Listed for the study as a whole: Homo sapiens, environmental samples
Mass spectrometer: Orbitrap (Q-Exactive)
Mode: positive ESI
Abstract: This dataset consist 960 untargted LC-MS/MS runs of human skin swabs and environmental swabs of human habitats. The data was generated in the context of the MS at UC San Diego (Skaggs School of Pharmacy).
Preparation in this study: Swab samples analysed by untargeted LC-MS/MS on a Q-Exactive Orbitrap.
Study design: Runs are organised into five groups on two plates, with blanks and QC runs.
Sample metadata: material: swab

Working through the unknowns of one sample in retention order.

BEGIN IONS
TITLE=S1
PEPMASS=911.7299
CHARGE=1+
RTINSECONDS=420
81.070 171 C6H9+
95.086 178 C7H11+
121.101 112 C9H13+
181.047 131 C7H10NaO4+
207.099 131 C10H16NaO3+
527.369 132
656.499 131 C39H69NaO6+•
739.587 142 C45H80NaO6+
740.589 162
767.612 113
769.606 111
781.594 999 C47H82NaO7+
782.598 602
783.601 117
809.624 151
893.720 249 C55H98NaO7+
894.725 165
911.731 778 C55H100NaO8+ (precursor)
END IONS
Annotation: Ion formula probably C55H100NaO8+.

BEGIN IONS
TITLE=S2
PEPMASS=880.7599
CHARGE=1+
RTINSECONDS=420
81.070 667 C6H9+
83.086 361 C6H11+
85.102 202 C6H13+
93.070 270 C7H9+
95.086 795 C7H11+
97.102 227 C7H13+
109.101 563 C8H13+
121.101 300 C9H13+
123.117 227 C9H15+
135.117 253 C10H15+
313.273 149 C19H37O3+
547.472 370 C35H63O4+
563.467 149 C35H63O5+
573.487 701
574.490 253
577.519 999 C37H69O4+
578.521 446
589.482 203
END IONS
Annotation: Ion C53H102NO8+, likely [M+NH4]+ of C53H98O8; structure open.

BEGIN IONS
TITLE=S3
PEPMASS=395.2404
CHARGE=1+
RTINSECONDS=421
85.066 27 C5H9O+
85.102 29 C6H13+
87.045 29
89.061 122
90.978 80
101.061 23
133.087 36 C6H13O3+
158.966 41
206.121 99
239.155 25
239.766 20
297.294 19
303.234 112 C20H31O2+
304.237 23
349.235 404 C19H34NaO4+
350.245 117
379.313 23
395.241 999 C20H36NaO6+ (precursor)
END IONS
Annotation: Ion formula probably C20H36NaO6+.

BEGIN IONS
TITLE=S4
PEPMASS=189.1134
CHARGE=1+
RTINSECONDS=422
80.050 346 C5H6N+
81.045 77 C4H5N2+
107.061 629 C6H7N2+
108.056 170 C5H6N3+
110.072 76 C5H8N3+
122.071 115 C6H8N3+
147.068 96
148.087 754 C8H10N3+
148.996 106
149.025 119
149.084 412
150.092 165
163.100 95
165.008 100
167.006 348
172.089 76
173.085 189
189.113 999 C10H13N4+ (precursor)
END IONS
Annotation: Ion formula probably C10H13N4+.

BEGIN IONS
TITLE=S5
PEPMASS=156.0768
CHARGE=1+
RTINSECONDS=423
87.057 72
97.076 73 C5H9N2+
98.048 588
102.092 67
110.072 999 C5H8N3+
111.076 56
111.092 40
112.087 35
114.066 116 C4H8N3O+
114.103 39
139.074 448 C6H9N3O+•
140.078 33
END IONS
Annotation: Ion C6H10N3O2+, likely [M+H]+ of C6H9N3O2; structure open.

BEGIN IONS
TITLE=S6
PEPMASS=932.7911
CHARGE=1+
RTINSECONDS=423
79.055 293 C6H7+
81.070 935 C6H9+
83.086 353 C6H11+
93.070 374 C7H9+
95.086 999 C7H11+
97.102 319 C7H13+
107.087 212
109.102 550 C8H13+
119.086 165 C9H11+
121.103 389
123.117 272 C9H15+
135.119 346
149.133 186 C11H17+
599.502 550
600.506 214
601.518 804 C39H69O4+
602.524 379
615.494 186
END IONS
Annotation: Ion formula probably C57H106NO8+.

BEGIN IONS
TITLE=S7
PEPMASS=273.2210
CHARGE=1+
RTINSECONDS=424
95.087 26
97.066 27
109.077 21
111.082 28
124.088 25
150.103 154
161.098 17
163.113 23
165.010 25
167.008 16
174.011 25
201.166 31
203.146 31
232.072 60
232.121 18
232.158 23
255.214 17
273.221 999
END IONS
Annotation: Ion C19H29O+, likely [M+H]+ of C19H28O; structure open.

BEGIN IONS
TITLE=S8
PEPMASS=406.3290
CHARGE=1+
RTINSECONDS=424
89.061 134
92.088 55
121.112 65
133.087 67
166.192 62
269.044 507
359.782 62
360.323 955 C22H43NNaO+
361.333 234
406.328 999 C23H45NNaO3+ (precursor)
END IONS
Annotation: Ion formula probably C23H45NNaO3+. This scan alone may not settle the call.

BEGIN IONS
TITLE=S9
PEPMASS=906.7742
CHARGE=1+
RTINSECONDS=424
79.055 261 C6H7+
81.070 954 C6H9+
83.086 430 C6H11+
93.070 372 C7H9+
95.086 999 C7H11+
97.102 298 C7H13+
107.086 262 C8H11+
109.101 651 C8H13+
121.101 500 C9H13+
123.117 253 C9H15+
135.117 360 C10H15+
573.487 599 C37H65O4+
574.490 257
575.503 662 C37H67O4+
576.506 284
589.481 211
601.519 197 C39H69O4+
603.533 351
END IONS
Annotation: Ion formula probably C55H104NO8+.

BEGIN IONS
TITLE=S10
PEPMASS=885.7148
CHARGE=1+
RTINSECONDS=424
81.070 154 C6H9+
95.087 164
181.047 238 C7H10NaO4+
377.266 210 C21H38NaO4+
449.287 181
461.360 262 C27H50NaO4+
599.500 149 C37H68NaO4+
658.512 244
671.522 232 C40H72NaO6+
741.601 337 C45H82NaO6+
742.604 285
755.579 194 C45H80NaO7+
771.611 172 C46H84NaO7+
783.611 609 C47H84NaO7+
784.613 378
867.705 225 C53H96NaO7+
868.710 196
885.713 999 C53H98NaO8+ (precursor)
END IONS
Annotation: Ion formula probably C53H98NaO8+.

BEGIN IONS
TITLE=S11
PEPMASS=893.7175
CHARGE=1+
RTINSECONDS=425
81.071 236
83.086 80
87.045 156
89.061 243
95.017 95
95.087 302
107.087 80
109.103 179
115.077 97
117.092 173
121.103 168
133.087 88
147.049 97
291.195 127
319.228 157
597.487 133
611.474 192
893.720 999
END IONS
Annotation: Small ions: 133.087 C6H13O3+, 83.086 C6H11+. Often a marker: 133.087 (polyethylene glycol unit); isomers are possible.

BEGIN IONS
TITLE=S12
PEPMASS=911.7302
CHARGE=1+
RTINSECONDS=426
81.070 165 C6H9+
95.086 167 C7H11+
109.101 142 C8H13+
207.099 159 C10H16NaO3+
487.374 136
656.499 175 C39H69NaO6+•
684.526 135
739.582 215
740.590 204
767.610 137
768.623 177 C47H85NaO6+•
781.594 999 C47H82NaO7+
782.598 497
785.627 136 C47H86NaO7+
809.627 211 C49H86NaO7+
893.721 271 C55H98NaO7+
894.726 213
911.729 953 C55H100NaO8+ (precursor)
END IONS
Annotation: Ion formula probably C55H100NaO8+.

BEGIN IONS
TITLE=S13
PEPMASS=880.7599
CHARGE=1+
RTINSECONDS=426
81.070 625 C6H9+
83.086 372 C6H11+
85.103 179
93.070 236 C7H9+
95.086 795 C7H11+
97.102 230 C7H13+
109.101 511 C8H13+
121.101 260 C9H13+
123.117 181 C9H15+
135.117 209 C10H15+
313.273 173 C19H37O3+
547.472 350 C35H63O4+
563.467 169 C35H63O5+
573.487 636
574.489 302
577.518 999 C37H69O4+
578.521 471
589.483 232
END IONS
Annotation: Ion C53H102NO8+, likely [M+NH4]+ of C53H98O8; structure open.

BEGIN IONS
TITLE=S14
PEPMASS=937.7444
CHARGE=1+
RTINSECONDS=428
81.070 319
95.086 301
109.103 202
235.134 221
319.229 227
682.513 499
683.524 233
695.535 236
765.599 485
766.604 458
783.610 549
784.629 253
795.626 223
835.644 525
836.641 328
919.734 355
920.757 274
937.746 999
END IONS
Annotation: Composition C57H102NaO8+; not identified further. This scan alone may not settle the call.

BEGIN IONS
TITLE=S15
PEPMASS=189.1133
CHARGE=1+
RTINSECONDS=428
80.050 211 C5H6N+
104.009 64
107.061 610 C6H7N2+
108.056 164 C5H6N3+
110.072 60 C5H8N3+
121.968 63
122.071 88 C6H8N3+
147.067 68 C7H7N4+
148.087 685 C8H10N3+
148.996 115
149.023 77
149.084 341
150.090 151 C7H10N4+•
163.098 68 C8H11N4+
165.009 70
167.006 271
173.082 126 C9H9N4+
189.113 999 C10H13N4+ (precursor)
END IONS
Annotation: Ion formula probably C10H13N4+.

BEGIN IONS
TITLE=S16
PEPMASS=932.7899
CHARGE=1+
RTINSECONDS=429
79.055 276 C6H7+
81.070 928 C6H9+
83.086 405 C6H11+
93.070 418 C7H9+
95.086 999 C7H11+
97.102 291 C7H13+
107.086 268 C8H11+
109.102 553 C8H13+
119.086 159 C9H11+
121.103 361
123.117 235 C9H15+
133.101 161 C10H13+
135.117 319 C10H15+
263.236 161
599.504 508 C39H67O4+
600.504 172
601.519 803 C39H69O4+
602.521 340
END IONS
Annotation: Ion formula probably C57H106NO8+.

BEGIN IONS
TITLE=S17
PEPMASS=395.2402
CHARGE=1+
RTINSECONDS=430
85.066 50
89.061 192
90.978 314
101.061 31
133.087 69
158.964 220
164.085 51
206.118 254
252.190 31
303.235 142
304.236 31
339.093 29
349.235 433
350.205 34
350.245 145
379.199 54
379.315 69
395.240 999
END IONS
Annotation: Ion formula probably C20H36NaO6+. This scan alone may not settle the call.

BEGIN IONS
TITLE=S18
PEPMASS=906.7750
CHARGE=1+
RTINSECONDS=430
79.055 251 C6H7+
81.070 952 C6H9+
83.086 424 C6H11+
93.070 371 C7H9+
95.086 999 C7H11+
97.102 301 C7H13+
107.086 275 C8H11+
109.101 688 C8H13+
121.101 434 C9H13+
135.117 338 C10H15+
573.487 722 C37H65O4+
574.491 329
575.503 746 C37H67O4+
576.507 305
589.482 275 C37H65O5+
599.504 265
603.534 466 C39H71O4+
604.538 257
END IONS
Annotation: Ion formula probably C55H104NO8+.

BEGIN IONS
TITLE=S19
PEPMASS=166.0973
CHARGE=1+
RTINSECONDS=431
83.025 79 C3H3N2O+
83.061 80 C4H7N2+
109.076 53 C6H9N2+
124.087 999 C6H10N3+
125.082 835
148.087 48 C8H10N3+
150.102 64
166.097 276 C8H12N3O+ (precursor)
END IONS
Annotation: Ion C8H12N3O+, likely [M+H]+ of C8H11N3O; structure open.
Ranked candidates for C8H11N3O [M+H]+: N-(2,5-dimethylpyrimidin-4-yl)acetamide, CC(=O)Nc1nc(C)ncc1C (in silico) 9%; CC(=O)Nc1cnc(C)nc1C (in silico) 4%; CC(=O)Nc1nc(C)cnc1C (in silico) 4%; not listed 83%

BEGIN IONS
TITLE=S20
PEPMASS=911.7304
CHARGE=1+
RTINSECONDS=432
81.070 194 C6H9+
83.086 159 C6H11+
95.086 253 C7H11+
109.101 190 C8H13+
181.047 179 C7H10NaO4+
403.281 162 C23H40NaO4+
475.302 160
656.497 228
684.530 166 C41H73NaO6+•
739.583 219
740.590 248
768.620 180
781.595 774 C47H82NaO7+
782.598 453
809.625 204 C49H86NaO7+
893.719 325 C55H98NaO7+
894.724 238
911.729 999 C55H100NaO8+ (precursor)
END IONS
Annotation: Ion formula probably C55H100NaO8+.

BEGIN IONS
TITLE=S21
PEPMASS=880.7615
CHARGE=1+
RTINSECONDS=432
79.056 198
81.071 756 C6H9+
83.086 408 C6H11+
85.102 242 C6H13+
93.070 242 C7H9+
95.086 922 C7H11+
97.102 288 C7H13+
109.102 587 C8H13+
121.101 328 C9H13+
123.117 232 C9H15+
135.117 237 C10H15+
313.273 171 C19H37O3+
547.473 310 C35H63O4+
573.488 702
574.490 345
577.519 999 C37H69O4+
578.522 430
589.482 236
END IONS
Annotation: Ion C53H102NO8+, likely [M+NH4]+ of C53H98O8; structure open.

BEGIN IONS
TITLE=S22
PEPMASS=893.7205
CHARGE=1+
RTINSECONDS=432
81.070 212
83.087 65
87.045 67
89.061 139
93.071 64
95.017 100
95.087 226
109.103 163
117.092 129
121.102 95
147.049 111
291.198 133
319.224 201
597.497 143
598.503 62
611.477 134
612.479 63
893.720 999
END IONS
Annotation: Ion formula probably C55H98NaO7+. This spectrum alone may not be enough to confirm it.

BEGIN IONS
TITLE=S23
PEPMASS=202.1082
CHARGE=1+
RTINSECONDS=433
79.030 37
120.056 135 C6H6N3+
121.065 55
122.073 49
124.087 153 C6H10N3+
134.073 60
135.068 38
136.088 45
142.161 47
161.082 999 C8H9N4+
162.089 96
162.105 38
163.098 74 C8H11N4+
175.099 35
179.093 135
187.100 44
202.112 273 C10H12N5+ (precursor)
END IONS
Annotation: Composition C10H12N5+; not identified further. This scan alone may not settle the call.

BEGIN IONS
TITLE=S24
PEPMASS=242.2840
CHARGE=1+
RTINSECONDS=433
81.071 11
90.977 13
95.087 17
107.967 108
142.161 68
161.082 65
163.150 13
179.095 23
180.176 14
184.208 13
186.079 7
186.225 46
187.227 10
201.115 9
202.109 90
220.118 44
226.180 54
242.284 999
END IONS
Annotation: Composition C16H36N+; not identified further.

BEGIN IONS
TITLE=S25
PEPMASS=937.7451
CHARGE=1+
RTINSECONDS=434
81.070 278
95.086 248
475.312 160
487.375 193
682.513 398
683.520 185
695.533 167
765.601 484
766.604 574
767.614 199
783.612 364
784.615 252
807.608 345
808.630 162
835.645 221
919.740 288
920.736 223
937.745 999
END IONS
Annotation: Composition C57H102NaO8+; not identified further. This scan alone may not settle the call.
